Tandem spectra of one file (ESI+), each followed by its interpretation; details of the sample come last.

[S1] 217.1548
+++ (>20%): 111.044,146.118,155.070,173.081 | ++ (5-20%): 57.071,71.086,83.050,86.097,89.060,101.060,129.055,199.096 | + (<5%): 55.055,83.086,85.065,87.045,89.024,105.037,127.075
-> Ion formula probably C10H21N2O3+. This spectrum alone may not be enough to confirm it. It comes off at 5.3 min.

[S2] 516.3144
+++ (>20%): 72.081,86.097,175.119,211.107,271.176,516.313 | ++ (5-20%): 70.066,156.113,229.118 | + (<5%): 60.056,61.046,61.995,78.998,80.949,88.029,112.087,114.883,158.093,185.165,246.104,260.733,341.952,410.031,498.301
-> By mass alone: 158.093 C6H12N3O2+, 112.087 C5H10N3+, 86.097 C5H12N+, 72.081 C4H10N+, 70.066 C4H8N+. Commonly read as 86.097 (leucine or isoleucine immonium), 70.066 (proline immonium), though other structures fit. No confident formula. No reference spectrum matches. It comes off at 5.4 min.

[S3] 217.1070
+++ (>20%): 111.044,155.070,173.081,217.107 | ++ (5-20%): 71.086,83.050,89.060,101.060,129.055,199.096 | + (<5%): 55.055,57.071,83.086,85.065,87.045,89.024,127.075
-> [M+H]+ of C10H16O5; a weak lead is Lactone G (AA-DEG), O=C1CCCCC(=O)OCCOCCO1 or something close to it. It comes off at 5.5 min.
Candidates for C10H16O5 [M+H]+, with the chance of each: Lactone G (AA-DEG), O=C1CCCCC(=O)OCCOCCO1 (31%); other (69%)
Peak assignments: 57.071 C4H9+; 71.086 C5H11+; 83.050 C5H7O+; 89.060 C4H9O2+; 101.060 C5H9O2+; 111.044 C6H7O2+; 129.055 C6H9O3+ (loss of C4H8O2); 155.070 C8H11O3+ (loss of C2H6O2); 173.081 C8H13O4+ (loss of C2H4O); 199.096 C10H15O4+ (loss of H2O); 217.107 C10H17O5+ precursor

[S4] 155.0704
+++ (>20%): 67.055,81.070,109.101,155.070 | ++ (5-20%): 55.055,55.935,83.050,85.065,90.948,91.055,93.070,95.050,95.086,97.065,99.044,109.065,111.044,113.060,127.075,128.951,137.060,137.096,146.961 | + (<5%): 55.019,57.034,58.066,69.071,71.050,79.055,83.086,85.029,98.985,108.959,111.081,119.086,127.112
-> Likely formula C8H10O3 ([M+H]+, ion C8H11O3+). It comes off at 5.4 min.
Peak assignments: 55.055 C4H7+; 57.034 C3H5O+ (loss of C5H6O2); 67.055 C5H7+ (loss of C3H4O3); 69.071 C5H9+ (loss of C3H2O3); 71.050 C4H7O+ (loss of C4H4O2); 79.055 C6H7+ (loss of C2H4O3); 81.070 C6H9+ (loss of C2H2O3); 83.050 C5H7O+ (loss of C3H4O2); 83.086 C6H11+ (loss of C2O3); 85.029 C4H5O2+ (loss of C4H6O); 85.065 C5H9O+ (loss of C3H2O2); 91.055 C7H7+ (loss of CH2O2 + H2O); 93.070 C7H9+ (loss of CH2O3); 95.050 C6H7O+ (loss of C2H4O2); 97.065 C6H9O+ (loss of C2H2O2); 99.044 C5H7O2+ (loss of C3H4O); 109.065 C7H9O+ (loss of CH2O2); 111.044 C6H7O2+ (loss of C2H4O); 111.081 C7H11O+ (loss of CO2); 113.060 C6H9O2+ (loss of C2H2O); 127.075 C7H11O2+ (loss of CO); 137.060 C8H9O2+ (loss of H2O); 155.070 C8H11O3+ precursor

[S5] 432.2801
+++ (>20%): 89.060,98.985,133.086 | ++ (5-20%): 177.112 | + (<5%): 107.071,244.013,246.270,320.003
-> [M+NH4]+ of C18H38O10; best candidate, uncertain: Nonaethylene glycol, OCCOCCOCCOCCOCCOCCOCCOCCOCCO. Class: Organooxygen compounds. It comes off at 5.3 min.
Candidates for C18H38O10 [M+NH4]+, with the chance of each: Nonaethylene glycol, OCCOCCOCCOCCOCCOCCOCCOCCOCCO (56%); other (44%)
Peak assignments: 89.060 C4H9O2+; 133.086 C6H13O3+; 177.112 C8H17O4+

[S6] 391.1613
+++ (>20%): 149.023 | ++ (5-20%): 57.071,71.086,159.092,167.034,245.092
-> By mass alone: 159.092 C10H11N2+, 149.023 C8H5O3+, 71.086 C5H11+. Commonly read as 159.092 (tryptophan immonium), 149.023 (phthalate), though other structures fit. No confident formula. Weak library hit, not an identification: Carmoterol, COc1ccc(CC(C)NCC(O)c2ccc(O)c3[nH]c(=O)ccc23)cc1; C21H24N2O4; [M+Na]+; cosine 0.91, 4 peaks. It comes off at 5.6 min.

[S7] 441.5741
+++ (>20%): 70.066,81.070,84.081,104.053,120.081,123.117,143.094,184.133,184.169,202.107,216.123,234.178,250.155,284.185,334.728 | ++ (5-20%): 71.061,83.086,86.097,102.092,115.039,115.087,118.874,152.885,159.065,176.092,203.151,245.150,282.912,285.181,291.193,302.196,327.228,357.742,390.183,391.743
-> By mass alone: 123.117 C9H15+, 120.081 C8H10N+, 115.087 C5H11N2O+, 115.039 C5H7O3+, 102.092 C5H12NO+, 86.097 C5H12N+, 84.081 C5H10N+, 83.086 C6H11+, 81.070 C6H9+, 71.061 C3H7N2+, 70.066 C4H8N+. Commonly read as 120.081 (phenylalanine immonium), 84.081 (lysine or pipecolate immonium), 70.066 (proline immonium), though other structures fit. No confident formula. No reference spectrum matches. It comes off at 5.4 min.

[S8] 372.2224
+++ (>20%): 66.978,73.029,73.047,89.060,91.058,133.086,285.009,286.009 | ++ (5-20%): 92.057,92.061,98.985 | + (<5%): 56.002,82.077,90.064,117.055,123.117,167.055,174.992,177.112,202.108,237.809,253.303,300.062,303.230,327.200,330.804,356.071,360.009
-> By mass alone: 133.086 C6H13O3+, 89.060 C4H9O2+, 73.029 C3H5O2+. Commonly read as 133.086 (polyethylene glycol unit), 89.060 (polyethylene glycol unit), though other structures fit. No confident formula. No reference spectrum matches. It comes off at 5.3 min.

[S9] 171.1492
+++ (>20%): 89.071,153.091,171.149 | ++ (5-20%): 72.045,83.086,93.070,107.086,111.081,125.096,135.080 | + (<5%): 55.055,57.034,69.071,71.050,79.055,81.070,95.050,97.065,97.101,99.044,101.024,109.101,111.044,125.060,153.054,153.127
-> Likely formula C9H18N2O ([M+H]+, ion C9H19N2O+). A better scan would help confirm this. It comes off at 5.4 min.
Candidates for C9H18N2O [M+H]+, with the chance of each: 3-Cyclohexyl-1,1-dimethylurea, CN(C)C(=O)NC1CCCCC1 (20%); other (80%)
Peak assignments: 55.055 C4H7+; 57.034 C3H5O+; 69.071 C5H9+; 72.045 C3H6NO+ (loss of C6H13N); 79.055 C6H7+ (loss of C3H12N2O); 83.086 C6H11+ (loss of C3H8N2O); 89.071 C3H9N2O+ (loss of C6H10); 93.070 C7H9+ (loss of C2H10N2O); 97.065 C6H9O+ (loss of C3H10N2); 107.086 C8H11+ (loss of CH8N2O); 111.081 C7H11O+ (loss of C2H8N2); 125.096 C8H13O+ (loss of CH6N2); 171.149 C9H19N2O+ precursor

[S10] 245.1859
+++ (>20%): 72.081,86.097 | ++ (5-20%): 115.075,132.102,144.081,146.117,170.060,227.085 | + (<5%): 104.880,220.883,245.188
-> Likely formula C12H24N2O3 ([M+H]+, ion C12H25N2O3+). Class: Carboxylic acids and derivatives. It comes off at 5.5 min.
Candidates for C12H24N2O3 [M+H]+, with the chance of each: Leucylleucine, CC(C)CC(N)C(=O)NC(CC(C)C)C(=O)O (30%); H-Leu-Ile-OH, CCC(C)C(NC(=O)C(N)CC(C)C)C(=O)O (4%); H-Ile-Leu-OH, CCC(C)C(N)C(=O)NC(CC(C)C)C(=O)O (3%); other (63%)
Peak assignments: 72.081 C4H10N+; 86.097 C5H12N+; 115.075 C6H11O2+; 132.102 C6H14NO2+; 146.117 C7H16NO2+ (loss of C5H9NO); 245.188 C12H25N2O3+ precursor

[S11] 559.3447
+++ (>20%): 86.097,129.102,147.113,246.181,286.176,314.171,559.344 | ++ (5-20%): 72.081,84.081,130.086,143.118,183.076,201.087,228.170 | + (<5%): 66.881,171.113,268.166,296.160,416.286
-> Ion formula probably C25H47N6O8+. This spectrum alone may not be enough to confirm it. It comes off at 5.6 min.
Peak assignments: 72.081 C4H10N+; 84.081 C5H10N+; 86.097 C5H12N+; 129.102 C6H13N2O+; 130.086 C6H12NO2+; 143.118 C7H15N2O+; 147.113 C6H15N2O2+; 183.076 C8H11N2O3+; 201.087 C8H13N2O4+; 246.181 C11H24N3O3+; 268.166 C13H22N3O3+; 286.176 C11H22N6O3+•; 314.171 C12H22N6O4+•; 559.344 C25H47N6O8+ precursor

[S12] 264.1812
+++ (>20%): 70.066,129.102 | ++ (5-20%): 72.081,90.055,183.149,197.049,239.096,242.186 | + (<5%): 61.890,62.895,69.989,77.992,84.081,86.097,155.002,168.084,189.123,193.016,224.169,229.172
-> By mass alone: 129.102 C6H13N2O+, 90.055 C3H8NO2+, 72.081 C4H10N+, 70.066 C4H8N+. Commonly read as 70.066 (proline immonium), though other structures fit. Ranked ion formulas (unconfirmed): C13H22N5O+ (score 0.12, explains 51%). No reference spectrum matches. It comes off at 5.2 min.

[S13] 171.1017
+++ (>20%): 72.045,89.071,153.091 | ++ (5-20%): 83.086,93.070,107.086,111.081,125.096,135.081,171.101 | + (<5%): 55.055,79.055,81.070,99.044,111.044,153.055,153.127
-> Likely formula C9H14O3 ([M+H]+, ion C9H15O3+). It comes off at 5.2 min.

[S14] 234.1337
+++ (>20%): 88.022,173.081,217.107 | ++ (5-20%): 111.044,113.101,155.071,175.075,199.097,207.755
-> [M+NH4]+ of C10H16O5; probably Lactone G (AA-DEG), O=C1CCCCC(=O)OCCOCCO1 or a near isomer. It comes off at 5.3 min.
Candidates for C10H16O5 [M+NH4]+, with the chance of each: Lactone G (AA-DEG), O=C1CCCCC(=O)OCCOCCO1 (41%); other (59%)
Peak assignments: 111.044 C6H7O2+; 155.071 C8H11O3+ (loss of C2H9NO2); 173.081 C8H13O4+ (loss of C2H7NO); 199.097 C10H15O4+ (loss of H2O + NH3); 217.107 C10H17O5+ (loss of NH3)

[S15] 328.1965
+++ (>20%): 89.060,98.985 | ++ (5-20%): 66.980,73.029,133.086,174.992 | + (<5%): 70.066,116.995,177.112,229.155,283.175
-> Ion formula C13H30NO8+; adduct and structure open. Some main peaks are unassigned, so the spectrum may be mixed. It comes off at 5.3 min.

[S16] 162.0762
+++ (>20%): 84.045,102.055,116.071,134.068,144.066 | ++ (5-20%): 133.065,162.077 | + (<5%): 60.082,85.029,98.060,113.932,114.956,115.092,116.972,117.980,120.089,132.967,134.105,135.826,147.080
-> [M+H]+ of C6H11NO4; best candidate, uncertain: methyl glutamate, COC(=O)C(N)CCC(=O)O. Class: Carboxylic acids and derivatives. It comes off at 5.3 min.
Candidates for C6H11NO4 [M+H]+, with the chance of each: methyl glutamate, COC(=O)C(N)CCC(=O)O (57%); other (43%)
Peak assignments: 84.045 C4H6NO+ (loss of C2H6O3); 102.055 C4H8NO2+ (loss of C2H4O2); 116.071 C5H10NO2+ (loss of CH2O2); 144.066 C6H10NO3+ (loss of H2O); 162.077 C6H12NO4+ precursor

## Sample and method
Species named by the depositors: Bathymodiolus antarcticus|1684310
MS platform: Q Exactive
Preparation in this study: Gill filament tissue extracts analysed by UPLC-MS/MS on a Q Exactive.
Material: gill filament
Data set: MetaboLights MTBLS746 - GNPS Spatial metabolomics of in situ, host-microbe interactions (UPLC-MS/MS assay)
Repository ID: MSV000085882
